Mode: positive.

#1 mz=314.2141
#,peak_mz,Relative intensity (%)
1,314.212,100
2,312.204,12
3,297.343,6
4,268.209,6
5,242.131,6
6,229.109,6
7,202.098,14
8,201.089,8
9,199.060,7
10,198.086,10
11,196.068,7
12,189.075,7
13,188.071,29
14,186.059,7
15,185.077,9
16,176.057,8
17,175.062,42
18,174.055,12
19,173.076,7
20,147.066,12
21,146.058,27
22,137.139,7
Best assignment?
Tentative composition C20H28NO2+. Observed at 6.4 min.

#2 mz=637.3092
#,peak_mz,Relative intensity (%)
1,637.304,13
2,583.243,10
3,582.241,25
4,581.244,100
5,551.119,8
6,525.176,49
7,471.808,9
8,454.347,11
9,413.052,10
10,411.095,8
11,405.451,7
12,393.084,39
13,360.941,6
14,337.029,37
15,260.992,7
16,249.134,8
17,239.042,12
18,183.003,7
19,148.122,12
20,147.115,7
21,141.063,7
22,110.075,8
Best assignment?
Tentative composition C33H51O8P2+. Observed at 6.3 min.
Peak formulas, by exact mass: m/z 637.304 C33H51O8P2+ precursor | m/z 581.244 C29H43O8P2+ (loss of C4H8) | m/z 525.176 C25H35O8P2+ (loss of C8H16) | m/z 413.052 C17H19O8P2+ | m/z 393.084 C15H23O8P2+ | m/z 239.042 C4H17O7P2+ | m/z 147.115 C11H15+
Structure candidates for C33H50O8P2 [M+H]+, most likely first: 0.47 CC(C)(C)c1ccc(OP2(=O)OCC3(CO2)COP(=O)(Oc2ccc(C(C)(C)C)cc2C(C)(C)C)OC3)c(C(C)(C)C)c1 | 0.53 none of these

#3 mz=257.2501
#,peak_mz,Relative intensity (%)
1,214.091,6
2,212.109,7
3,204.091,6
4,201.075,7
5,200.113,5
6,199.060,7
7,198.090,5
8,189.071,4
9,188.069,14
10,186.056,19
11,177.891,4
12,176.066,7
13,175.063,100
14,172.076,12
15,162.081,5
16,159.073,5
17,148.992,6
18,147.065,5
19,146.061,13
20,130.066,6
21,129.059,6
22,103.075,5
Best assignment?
Tentative composition C16H33O2+. A better scan would help confirm this. Much of the strong signal is not assigned to this ion. Observed at 6.4 min.

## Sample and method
Source: Pseudomonas aeruginosa
Acquired on: microTOF LC
Genotype: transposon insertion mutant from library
Strain: PA14
Extract: ethyl acetate/methanol
Data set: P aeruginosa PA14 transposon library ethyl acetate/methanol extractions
Tags: proteomics
